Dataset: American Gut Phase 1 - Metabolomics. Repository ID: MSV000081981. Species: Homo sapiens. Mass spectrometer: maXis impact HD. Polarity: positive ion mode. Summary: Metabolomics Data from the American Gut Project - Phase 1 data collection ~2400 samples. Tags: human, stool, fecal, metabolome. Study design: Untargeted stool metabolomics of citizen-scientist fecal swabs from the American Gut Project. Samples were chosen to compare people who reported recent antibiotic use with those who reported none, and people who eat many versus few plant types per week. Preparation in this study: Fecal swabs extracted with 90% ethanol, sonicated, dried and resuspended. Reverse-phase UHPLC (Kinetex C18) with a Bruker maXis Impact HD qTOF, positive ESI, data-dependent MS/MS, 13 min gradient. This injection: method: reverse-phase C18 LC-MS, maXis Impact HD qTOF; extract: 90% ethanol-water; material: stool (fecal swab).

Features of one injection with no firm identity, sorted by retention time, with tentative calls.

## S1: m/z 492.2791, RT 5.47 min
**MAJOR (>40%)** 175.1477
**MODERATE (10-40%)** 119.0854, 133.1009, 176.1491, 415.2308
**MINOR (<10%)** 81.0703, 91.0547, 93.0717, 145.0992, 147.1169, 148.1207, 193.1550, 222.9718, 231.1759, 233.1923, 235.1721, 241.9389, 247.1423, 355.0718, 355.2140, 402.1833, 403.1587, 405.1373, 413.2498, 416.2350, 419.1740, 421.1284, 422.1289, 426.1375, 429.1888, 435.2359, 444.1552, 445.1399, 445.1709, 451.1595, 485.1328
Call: Likely formula C23H38O10 ([M+NH4]+, ion C23H42NO10+). This scan alone may not settle the call.

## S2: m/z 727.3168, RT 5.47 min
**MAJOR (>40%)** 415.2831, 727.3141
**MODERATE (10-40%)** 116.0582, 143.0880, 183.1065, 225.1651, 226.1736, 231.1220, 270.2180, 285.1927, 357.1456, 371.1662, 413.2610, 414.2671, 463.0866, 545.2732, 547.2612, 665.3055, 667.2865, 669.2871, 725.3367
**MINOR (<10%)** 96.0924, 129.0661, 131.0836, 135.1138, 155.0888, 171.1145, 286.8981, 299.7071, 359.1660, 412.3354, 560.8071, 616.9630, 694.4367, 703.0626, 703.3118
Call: Tentative composition C33H52NaO16+. This scan alone may not settle the call.

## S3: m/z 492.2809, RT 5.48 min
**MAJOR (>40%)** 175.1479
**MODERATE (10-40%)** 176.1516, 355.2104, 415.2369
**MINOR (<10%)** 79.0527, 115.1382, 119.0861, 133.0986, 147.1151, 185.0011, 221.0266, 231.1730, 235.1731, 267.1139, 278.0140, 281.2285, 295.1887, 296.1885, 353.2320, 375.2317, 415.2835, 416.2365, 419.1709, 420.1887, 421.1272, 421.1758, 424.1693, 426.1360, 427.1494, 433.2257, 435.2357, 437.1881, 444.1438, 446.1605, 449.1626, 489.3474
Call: Likely formula C23H38O10 ([M+NH4]+, ion C23H42NO10+). This scan alone may not settle the call.

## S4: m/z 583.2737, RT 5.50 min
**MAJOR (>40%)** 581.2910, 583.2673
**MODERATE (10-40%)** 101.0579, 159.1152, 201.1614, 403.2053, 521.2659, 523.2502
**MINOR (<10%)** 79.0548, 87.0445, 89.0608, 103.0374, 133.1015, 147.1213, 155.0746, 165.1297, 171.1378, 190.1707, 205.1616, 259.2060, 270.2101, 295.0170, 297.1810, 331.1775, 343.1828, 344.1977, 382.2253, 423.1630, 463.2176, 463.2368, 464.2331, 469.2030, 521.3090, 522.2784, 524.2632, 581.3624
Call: Neutral losses: C2H4O2 to 523.2502. Tentative composition C27H44NaO12+. This scan alone may not settle the call.

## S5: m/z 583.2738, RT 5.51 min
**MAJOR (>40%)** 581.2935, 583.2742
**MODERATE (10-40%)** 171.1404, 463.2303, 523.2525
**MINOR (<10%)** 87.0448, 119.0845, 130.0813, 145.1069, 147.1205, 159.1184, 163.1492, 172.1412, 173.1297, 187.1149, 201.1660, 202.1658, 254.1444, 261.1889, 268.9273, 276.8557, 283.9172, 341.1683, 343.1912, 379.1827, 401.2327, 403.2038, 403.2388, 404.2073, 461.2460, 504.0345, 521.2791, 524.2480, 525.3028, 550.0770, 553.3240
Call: Neutral losses: C2H4O2 to 523.2525. Tentative composition C29H43O12+.

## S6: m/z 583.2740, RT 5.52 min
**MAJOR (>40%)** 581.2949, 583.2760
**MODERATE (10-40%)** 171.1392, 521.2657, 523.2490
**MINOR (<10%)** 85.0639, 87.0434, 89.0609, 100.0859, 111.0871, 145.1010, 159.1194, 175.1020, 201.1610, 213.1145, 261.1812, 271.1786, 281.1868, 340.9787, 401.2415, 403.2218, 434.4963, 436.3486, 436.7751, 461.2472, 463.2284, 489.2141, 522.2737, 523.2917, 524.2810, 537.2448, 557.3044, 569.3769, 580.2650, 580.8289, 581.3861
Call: By mass alone: 145.1010 C11H13+, 100.0859 C4H10N3+, 87.0434 C4H7O2+. No confident formula. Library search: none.

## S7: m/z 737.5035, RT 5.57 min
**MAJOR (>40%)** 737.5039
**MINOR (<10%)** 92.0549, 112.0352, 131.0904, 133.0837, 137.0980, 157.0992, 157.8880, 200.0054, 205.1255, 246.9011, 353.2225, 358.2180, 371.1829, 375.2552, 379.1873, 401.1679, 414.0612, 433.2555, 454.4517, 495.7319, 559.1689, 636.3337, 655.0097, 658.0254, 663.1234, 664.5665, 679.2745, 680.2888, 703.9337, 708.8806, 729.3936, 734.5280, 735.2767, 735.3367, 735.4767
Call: Ion formula C36H74NaO13+; adduct and structure open. Another ion of the same compound would help confirm this.

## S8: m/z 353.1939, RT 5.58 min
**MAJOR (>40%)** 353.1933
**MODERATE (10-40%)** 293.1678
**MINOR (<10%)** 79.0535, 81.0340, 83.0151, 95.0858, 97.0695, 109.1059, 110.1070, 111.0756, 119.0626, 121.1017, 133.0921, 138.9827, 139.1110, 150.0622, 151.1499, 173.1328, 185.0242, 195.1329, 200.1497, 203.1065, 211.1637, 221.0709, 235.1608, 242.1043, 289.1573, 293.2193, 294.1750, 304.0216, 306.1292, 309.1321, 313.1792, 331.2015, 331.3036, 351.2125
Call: Ion formula C17H30NaO6+; adduct and structure open. This scan alone may not settle the call.

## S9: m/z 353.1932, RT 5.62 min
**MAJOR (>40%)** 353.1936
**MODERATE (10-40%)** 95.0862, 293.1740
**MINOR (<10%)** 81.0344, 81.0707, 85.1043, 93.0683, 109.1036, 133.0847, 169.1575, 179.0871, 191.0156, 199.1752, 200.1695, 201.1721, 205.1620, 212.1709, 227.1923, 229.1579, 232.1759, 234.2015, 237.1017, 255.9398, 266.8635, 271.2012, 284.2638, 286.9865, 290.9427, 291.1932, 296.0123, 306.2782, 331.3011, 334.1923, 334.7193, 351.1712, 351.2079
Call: Tentative composition C17H30NaO6+.

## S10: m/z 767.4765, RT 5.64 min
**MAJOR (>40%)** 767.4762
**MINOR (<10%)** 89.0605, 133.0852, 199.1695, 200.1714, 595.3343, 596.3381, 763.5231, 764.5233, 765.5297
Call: Main product ions: 199.1695 C12H23O2+, 89.0605 C4H9O2+. [M+Na]+ of C36H72O15; best candidate, uncertain: CCCCCCCCCC(=O)OCCOCCOCCOCCOCCOCCOCCOCCOCCOCCOCCOCCOCCO.

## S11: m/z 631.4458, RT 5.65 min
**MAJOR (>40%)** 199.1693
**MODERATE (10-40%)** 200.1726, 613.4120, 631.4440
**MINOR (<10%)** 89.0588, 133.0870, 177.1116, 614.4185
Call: By mass alone: 89.0588 C4H9O2+. Ranked ion formulas (unconfirmed): C40H59N2O4+, score 0.19. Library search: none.

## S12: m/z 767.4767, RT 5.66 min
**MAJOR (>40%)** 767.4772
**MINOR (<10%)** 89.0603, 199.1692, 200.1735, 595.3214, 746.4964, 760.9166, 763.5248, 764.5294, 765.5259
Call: [M+Na]+ of C36H72O15; best candidate, uncertain: CCCCCCCCCC(=O)OCCOCCOCCOCCOCCOCCOCCOCCOCCOCCOCCOCCOCCO.

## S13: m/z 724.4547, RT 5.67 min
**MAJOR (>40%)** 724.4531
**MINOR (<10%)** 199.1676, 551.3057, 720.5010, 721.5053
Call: Tentative composition C34H68NaO14+. What was isolated is the M+1 isotope of that ion.

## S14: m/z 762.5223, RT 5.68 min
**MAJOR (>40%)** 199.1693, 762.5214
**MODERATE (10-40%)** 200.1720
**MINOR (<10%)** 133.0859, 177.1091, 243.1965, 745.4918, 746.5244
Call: Likely CCCCCCCCCC(=O)OCCOCCOCCOCCOCCOCCOCCOCCOCCOCCOCCOCCOCCO (C36H72O15, [M+NH4]+).
Ranked candidates for C36H72O15 [M+NH4]+: CCCCCCCCCC(=O)OCCOCCOCCOCCOCCOCCOCCOCCOCCOCCOCCOCCOCCO (0.72); other (0.28)

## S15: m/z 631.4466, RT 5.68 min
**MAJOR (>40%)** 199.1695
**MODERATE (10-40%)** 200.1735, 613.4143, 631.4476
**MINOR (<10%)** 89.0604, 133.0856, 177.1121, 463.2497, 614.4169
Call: By mass alone: 89.0604 C4H9O2+. Ranked ion formulas (unconfirmed): C40H59N2O4+, score 0.56. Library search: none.
